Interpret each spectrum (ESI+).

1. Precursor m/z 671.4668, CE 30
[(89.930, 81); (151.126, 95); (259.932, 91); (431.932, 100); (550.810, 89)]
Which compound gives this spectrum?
The ion is C37H68O8P+. A better scan would help confirm this. Much of the strong signal is not assigned to this ion. Retention 450 s.

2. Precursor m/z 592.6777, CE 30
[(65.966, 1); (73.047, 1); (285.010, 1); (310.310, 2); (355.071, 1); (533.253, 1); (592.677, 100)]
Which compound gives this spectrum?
Reads as siloxane background ion. A better scan would help confirm this. Retention 449 s.

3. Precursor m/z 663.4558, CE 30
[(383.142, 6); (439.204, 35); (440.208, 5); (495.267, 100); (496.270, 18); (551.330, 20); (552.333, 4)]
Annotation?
Likely Tris(2,4-di-tert-butylphenyl)phosphate, CC(C)(C)c1ccc(OP(=O)(Oc2ccc(C(C)(C)C)cc2C(C)(C)C)Oc2ccc(C(C)(C)C)cc2C(C)(C)C)c(C(C)(C)C)c1 (C42H63O4P, [M+H]+). Retention 450 s.
Annotated peaks: 383.142 C22H24O4P+; 439.204 C26H32O4P+; 495.267 C30H40O4P+; 551.330 C34H48O4P+
Chance of each structure for C42H63O4P [M+H]+: Tris(2,4-di-tert-butylphenyl)phosphate, CC(C)(C)c1ccc(OP(=O)(Oc2ccc(C(C)(C)C)cc2C(C)(C)C)Oc2ccc(C(C)(C)C)cc2C(C)(C)C)c(C(C)(C)C)c1, p=0.83; something else, p=0.17

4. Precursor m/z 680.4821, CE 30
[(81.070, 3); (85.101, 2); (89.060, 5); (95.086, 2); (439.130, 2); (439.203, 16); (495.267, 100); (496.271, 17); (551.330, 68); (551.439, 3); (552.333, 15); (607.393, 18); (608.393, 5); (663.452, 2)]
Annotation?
[M+NH4]+ of C42H63O4P; best candidate, uncertain: Tris(2,4-di-tert-butylphenyl)phosphate, CC(C)(C)c1ccc(OP(=O)(Oc2ccc(C(C)(C)C)cc2C(C)(C)C)Oc2ccc(C(C)(C)C)cc2C(C)(C)C)c(C(C)(C)C)c1. Class: Organic phosphoric acids and derivatives. Retention 450 s.
Annotated peaks: 439.203 C26H32O4P+; 495.267 C30H40O4P+; 551.330 C34H48O4P+; 607.393 C38H56O4P+ (C4H11N lost)
Chance of each structure for C42H63O4P [M+NH4]+: Tris(2,4-di-tert-butylphenyl)phosphate, CC(C)(C)c1ccc(OP(=O)(Oc2ccc(C(C)(C)C)cc2C(C)(C)C)Oc2ccc(C(C)(C)C)cc2C(C)(C)C)c(C(C)(C)C)c1, p=0.61; something else, p=0.39

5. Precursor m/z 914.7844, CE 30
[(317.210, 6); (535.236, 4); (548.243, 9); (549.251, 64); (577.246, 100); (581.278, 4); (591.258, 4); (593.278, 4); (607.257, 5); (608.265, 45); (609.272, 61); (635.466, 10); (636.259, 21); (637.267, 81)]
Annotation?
Tentative composition C57H104NO7+. Much of the strong signal is not assigned to this ion. The spectrum may be mixed. Retention 449 s.

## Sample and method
Mass spectrometer: Thermo Orbitrap Exploris 120
Study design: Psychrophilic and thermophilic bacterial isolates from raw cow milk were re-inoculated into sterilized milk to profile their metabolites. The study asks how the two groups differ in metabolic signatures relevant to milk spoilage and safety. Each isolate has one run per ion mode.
This injection: method: positive ion mode; material: sterilized milk culture; group: thermophile; strain: isolate BR2; treatment: thermophilic isolate inoculated, 55 C for 48 hours
Data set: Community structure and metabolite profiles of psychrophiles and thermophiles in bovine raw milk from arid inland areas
